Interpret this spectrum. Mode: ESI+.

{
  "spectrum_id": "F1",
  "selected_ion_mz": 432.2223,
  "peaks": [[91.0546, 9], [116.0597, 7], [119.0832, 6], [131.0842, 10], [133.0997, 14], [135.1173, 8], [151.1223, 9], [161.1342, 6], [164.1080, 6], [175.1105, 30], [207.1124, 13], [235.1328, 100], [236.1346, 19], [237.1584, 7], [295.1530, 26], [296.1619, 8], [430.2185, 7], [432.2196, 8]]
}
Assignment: Main product ions: 295.1530 C16H23O5+, 235.1328 C14H19O3+, 135.1173 C10H15+, 91.0546 C7H7+. Best ion formula, uncertain: C20H34NO9+. Elutes at 171 s.

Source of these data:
Sample origin: Homo sapiens
Acquired on: maXis
Preparation in this study: Fecal extracts analysed by untargeted LC-MS/MS on a Bruker maXis qTOF mass spectrometer.
Material: feces
Plant types per week: fewer than 5
Method: maXis qTOF LC-MS/MS
Dataset: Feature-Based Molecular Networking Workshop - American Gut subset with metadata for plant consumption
Tags: AMG, workshop, feature-based molecular networking
